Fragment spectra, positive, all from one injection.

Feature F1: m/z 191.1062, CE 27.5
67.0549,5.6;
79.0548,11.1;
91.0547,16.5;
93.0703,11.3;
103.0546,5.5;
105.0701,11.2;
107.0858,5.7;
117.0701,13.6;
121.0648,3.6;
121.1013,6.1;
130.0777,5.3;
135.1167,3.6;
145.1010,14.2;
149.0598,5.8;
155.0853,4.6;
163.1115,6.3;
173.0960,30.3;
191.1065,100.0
[M+H]+ of C12H14O2, probably CCC=Cc1oc(O)c2c1CCC=C2.
Structure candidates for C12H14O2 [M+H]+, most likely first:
CCC=Cc1oc(O)c2c1CCC=C2: 0.72
other: 0.28

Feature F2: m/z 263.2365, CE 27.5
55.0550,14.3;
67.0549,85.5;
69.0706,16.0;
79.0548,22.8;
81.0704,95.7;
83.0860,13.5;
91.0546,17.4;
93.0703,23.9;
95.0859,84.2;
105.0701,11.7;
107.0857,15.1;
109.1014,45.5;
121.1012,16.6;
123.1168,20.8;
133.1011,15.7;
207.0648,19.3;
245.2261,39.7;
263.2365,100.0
Assigned ions: 81.0704 C6H9+, 67.0549 C5H7+. Composition C18H31O+; not identified further. Likely class: Fatty Acyls.

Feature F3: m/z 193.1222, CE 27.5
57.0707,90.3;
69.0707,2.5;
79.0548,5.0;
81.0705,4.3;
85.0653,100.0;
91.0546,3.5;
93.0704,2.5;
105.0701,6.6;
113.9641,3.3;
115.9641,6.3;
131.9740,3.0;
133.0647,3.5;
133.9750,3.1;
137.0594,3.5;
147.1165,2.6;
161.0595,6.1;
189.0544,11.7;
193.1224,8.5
Fragment formulas: 105.0701 C8H9+, 85.0653 C5H9O+, 57.0707 C4H9+. Likely formula C12H16O2 ([M+H]+, ion C12H17O2+).

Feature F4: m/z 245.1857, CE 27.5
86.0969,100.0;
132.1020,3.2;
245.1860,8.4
Tentatively Leucylleucine, CC(C)CC(N)C(=O)NC(CC(C)C)C(=O)O or a related isomer (C12H24N2O3, [M+H]+).
Structure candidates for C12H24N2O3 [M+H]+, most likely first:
Leucylleucine, CC(C)CC(N)C(=O)NC(CC(C)C)C(=O)O: 0.53
H-Leu-Ile-OH, CCC(C)C(NC(=O)C(N)CC(C)C)C(=O)O: 0.07
H-Ile-Leu-OH, CCC(C)C(N)C(=O)NC(CC(C)C)C(=O)O: 0.04
other: 0.36

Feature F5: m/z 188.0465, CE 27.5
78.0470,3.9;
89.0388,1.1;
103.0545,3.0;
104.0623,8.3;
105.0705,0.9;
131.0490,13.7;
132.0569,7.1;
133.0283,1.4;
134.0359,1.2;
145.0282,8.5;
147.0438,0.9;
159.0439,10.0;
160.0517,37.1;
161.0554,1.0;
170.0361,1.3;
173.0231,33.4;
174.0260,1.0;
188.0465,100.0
Precursor loses CO to 160.0517.

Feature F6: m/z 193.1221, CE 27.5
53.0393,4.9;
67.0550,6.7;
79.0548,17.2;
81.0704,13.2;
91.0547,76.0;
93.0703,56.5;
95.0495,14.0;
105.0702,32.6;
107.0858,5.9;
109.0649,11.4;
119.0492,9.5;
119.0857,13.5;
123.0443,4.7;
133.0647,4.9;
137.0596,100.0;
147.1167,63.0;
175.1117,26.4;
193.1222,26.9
[M+H]+ of C12H16O2; best candidate, uncertain: Senkyunolide A, CCCCC1OC(=O)C2=C1CCC=C2.
Structure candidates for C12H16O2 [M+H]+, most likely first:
Senkyunolide A, CCCCC1OC(=O)C2=C1CCC=C2: 0.59
other: 0.41

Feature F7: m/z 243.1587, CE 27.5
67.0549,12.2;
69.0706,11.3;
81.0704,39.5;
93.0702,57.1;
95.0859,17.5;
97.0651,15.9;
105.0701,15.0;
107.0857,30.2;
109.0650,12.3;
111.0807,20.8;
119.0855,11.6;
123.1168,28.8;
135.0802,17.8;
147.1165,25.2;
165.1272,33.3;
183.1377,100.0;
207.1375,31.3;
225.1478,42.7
Main product ions: 207.1375 C13H19O2+, 183.1377 C11H19O2+, 165.1272 C11H17O+, 107.0857 C8H11+, 93.0702 C7H9+, 81.0704 C6H9+. Likely formula C13H22O4 ([M+H]+, ion C13H23O4+).

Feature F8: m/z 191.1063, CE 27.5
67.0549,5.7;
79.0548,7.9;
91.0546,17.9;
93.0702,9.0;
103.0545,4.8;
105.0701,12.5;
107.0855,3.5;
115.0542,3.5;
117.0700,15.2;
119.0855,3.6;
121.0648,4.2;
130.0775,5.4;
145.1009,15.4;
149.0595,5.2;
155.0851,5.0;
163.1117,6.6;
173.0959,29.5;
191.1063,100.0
[M+H]+ of C12H14O2, probably CCC=Cc1oc(O)c2c1CCC=C2.
Structure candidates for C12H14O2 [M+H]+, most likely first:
CCC=Cc1oc(O)c2c1CCC=C2: 0.72
other: 0.28

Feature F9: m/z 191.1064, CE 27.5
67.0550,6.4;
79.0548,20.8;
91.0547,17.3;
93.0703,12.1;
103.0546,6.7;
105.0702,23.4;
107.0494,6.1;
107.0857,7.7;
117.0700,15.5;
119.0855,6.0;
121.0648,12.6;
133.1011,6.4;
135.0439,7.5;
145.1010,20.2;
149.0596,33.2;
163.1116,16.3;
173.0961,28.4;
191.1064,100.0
Fragments: 173.0961 C12H13O+, 149.0596 C9H9O2+, 105.0702 C8H9+. [M+H]+ of C12H14O2, probably CCC=Cc1oc(O)c2c1CCC=C2.
Structure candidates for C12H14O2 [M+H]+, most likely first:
CCC=Cc1oc(O)c2c1CCC=C2: 0.72
other: 0.28

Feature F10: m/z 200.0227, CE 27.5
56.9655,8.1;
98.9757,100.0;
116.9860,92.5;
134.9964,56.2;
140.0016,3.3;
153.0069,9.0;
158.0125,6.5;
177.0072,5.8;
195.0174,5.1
Likely calcium adduct ion: CaC6H10NO4+.

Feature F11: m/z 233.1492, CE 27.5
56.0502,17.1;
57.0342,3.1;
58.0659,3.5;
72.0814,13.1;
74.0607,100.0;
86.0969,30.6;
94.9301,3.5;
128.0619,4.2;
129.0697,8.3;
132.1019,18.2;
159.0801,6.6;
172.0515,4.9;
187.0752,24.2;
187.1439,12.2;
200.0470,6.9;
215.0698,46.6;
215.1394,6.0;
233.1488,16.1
Fragments: 187.1439 C9H19N2O2+, 132.1019 C6H14NO2+, 86.0969 C5H12N+, 74.0607 C3H8NO+, 72.0814 C4H10N+, 56.0502 C3H6N+. Likely formula C10H20N2O4 ([M+H]+, ion C10H21N2O4+).

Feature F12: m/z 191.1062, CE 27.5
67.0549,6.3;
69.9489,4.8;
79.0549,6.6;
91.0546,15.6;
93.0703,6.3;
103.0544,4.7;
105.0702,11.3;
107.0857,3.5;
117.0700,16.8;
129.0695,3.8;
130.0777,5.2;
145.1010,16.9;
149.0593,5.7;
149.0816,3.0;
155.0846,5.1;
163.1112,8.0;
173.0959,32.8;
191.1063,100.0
[M+H]+ of C12H14O2, probably CCC=Cc1oc(O)c2c1CCC=C2.
Structure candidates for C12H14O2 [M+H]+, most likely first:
CCC=Cc1oc(O)c2c1CCC=C2: 0.71
other: 0.29

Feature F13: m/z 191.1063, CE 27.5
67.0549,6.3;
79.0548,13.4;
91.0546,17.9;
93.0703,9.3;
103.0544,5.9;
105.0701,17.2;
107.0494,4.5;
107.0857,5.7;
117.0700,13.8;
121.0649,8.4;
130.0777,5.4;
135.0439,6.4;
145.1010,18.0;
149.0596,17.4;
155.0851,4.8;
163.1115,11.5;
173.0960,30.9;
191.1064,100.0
[M+H]+ of C12H14O2, probably CCC=Cc1oc(O)c2c1CCC=C2.
Structure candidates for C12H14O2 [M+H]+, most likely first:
CCC=Cc1oc(O)c2c1CCC=C2: 0.72
other: 0.28

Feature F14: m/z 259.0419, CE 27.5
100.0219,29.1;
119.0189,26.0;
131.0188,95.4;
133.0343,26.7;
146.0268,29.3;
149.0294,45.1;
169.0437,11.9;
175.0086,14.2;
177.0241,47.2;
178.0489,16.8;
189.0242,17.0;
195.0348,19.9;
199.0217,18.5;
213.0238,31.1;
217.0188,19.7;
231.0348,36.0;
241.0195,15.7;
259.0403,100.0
Precursor loses C2H4O2 to 199.0217.

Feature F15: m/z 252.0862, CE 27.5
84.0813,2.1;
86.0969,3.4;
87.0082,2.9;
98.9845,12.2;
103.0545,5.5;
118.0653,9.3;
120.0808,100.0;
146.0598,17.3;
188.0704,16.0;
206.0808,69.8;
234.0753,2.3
[M+H]+ of C12H13NO5, probably n-carboxyacetyl-d-phenylalanine, O=C(O)CC(=O)NC(Cc1ccccc1)C(=O)O.
Structure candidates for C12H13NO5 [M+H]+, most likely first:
n-carboxyacetyl-d-phenylalanine, O=C(O)CC(=O)NC(Cc1ccccc1)C(=O)O: 0.75
other: 0.25

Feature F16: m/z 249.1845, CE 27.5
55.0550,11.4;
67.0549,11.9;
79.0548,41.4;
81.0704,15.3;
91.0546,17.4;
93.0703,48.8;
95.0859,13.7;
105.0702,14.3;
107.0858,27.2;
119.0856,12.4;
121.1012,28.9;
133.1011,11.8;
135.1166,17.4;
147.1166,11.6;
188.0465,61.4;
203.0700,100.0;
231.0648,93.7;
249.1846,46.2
Peaks explained: 93.0703 C7H9+, 79.0548 C6H7+. Composition C16H25O2+; not identified further.

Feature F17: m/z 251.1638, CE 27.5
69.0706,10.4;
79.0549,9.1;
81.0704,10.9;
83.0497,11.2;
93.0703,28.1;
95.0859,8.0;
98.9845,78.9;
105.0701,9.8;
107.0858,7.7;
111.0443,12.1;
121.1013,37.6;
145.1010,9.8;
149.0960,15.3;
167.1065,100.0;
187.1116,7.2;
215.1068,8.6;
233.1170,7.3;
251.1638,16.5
Likely formula C15H22O3 ([M+H]+, ion C15H23O3+).

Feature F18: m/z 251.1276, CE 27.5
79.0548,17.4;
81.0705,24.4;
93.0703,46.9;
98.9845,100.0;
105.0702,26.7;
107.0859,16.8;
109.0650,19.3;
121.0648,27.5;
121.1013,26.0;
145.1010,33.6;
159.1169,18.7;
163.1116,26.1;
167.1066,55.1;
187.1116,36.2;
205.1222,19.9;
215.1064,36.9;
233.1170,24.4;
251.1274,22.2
Composition C14H19O4+; not identified further.

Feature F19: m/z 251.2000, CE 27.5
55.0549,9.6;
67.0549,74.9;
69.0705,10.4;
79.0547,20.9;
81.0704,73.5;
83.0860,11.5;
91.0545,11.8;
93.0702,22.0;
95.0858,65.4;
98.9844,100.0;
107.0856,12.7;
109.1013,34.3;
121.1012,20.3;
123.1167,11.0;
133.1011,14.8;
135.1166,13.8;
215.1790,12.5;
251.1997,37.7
Composition C16H27O2+; not identified further.

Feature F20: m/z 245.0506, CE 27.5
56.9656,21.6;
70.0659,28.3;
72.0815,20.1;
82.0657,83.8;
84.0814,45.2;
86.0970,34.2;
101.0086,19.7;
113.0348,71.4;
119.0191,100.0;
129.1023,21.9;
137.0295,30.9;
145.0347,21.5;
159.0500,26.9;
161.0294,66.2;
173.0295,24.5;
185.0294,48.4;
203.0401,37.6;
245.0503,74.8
Precursor loses C2H2O to 203.0401, C2H4O2 to 185.0294, C3H2O3 to 159.0500. By mass alone: 113.0348 C4H5N2O2+.

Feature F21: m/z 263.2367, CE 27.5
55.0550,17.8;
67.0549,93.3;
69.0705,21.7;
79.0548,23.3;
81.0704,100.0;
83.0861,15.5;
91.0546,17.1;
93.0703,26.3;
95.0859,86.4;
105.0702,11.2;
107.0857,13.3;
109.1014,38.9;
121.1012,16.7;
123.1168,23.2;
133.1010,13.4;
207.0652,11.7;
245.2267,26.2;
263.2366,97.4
Assigned ions: 245.2267 C18H29+, 109.1014 C8H13+, 95.0859 C7H11+, 93.0703 C7H9+, 81.0704 C6H9+, 67.0549 C5H7+. Composition C18H31O+; not identified further.

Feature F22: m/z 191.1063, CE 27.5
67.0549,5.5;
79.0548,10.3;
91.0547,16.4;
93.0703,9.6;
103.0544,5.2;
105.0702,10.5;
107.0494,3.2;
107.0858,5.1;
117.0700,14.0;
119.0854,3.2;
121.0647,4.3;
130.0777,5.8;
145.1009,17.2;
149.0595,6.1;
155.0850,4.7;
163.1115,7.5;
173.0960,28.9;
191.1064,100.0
Assigned ions: 173.0960 C12H13O+, 145.1009 C11H13+, 117.0700 C9H9+, 91.0547 C7H7+. [M+H]+ of C12H14O2, probably CCC=Cc1oc(O)c2c1CCC=C2.
Structure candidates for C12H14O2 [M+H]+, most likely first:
CCC=Cc1oc(O)c2c1CCC=C2: 0.72
other: 0.28

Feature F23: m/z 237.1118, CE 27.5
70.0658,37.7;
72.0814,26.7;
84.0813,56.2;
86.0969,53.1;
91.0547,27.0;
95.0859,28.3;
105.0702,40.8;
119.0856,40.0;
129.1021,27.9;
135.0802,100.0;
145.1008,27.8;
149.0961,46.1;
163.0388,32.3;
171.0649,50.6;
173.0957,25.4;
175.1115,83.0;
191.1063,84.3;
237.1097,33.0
Precursor loses CH2O2 to 191.1063, CH2O2 + H2O to 173.0957, C5H8O4 to 105.0702, C6H10O4 to 91.0547. By mass alone: 149.0961 C10H13O+, 86.0969 C5H12N+, 84.0813 C5H10N+. Possible markers: 86.0969 (leucine or isoleucine immonium), 84.0813 (lysine or pipecolate immonium).

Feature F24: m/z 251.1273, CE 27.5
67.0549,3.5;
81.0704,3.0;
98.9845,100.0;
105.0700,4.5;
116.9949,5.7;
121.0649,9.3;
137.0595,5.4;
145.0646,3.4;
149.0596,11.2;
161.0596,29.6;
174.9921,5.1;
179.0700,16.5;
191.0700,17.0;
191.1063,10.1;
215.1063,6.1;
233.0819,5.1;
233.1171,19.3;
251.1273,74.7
Ion formula probably C14H19O4+. This spectrum alone may not be enough to confirm it.

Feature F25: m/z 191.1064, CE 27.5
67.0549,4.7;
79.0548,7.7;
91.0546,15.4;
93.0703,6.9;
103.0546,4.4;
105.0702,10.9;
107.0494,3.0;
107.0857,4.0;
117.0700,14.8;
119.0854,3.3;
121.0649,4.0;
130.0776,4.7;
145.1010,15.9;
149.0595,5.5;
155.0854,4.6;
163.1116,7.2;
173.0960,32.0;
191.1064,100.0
[M+H]+ of C12H14O2, probably CCC=Cc1oc(O)c2c1CCC=C2.
Structure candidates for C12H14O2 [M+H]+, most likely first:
CCC=Cc1oc(O)c2c1CCC=C2: 0.72
other: 0.28

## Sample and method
Study organism: Coriandrum sativum
Instrument: Q Exactive
Dataset: Reference metabolome of Coriandrum sativum, several tissues, redundant spectra removed
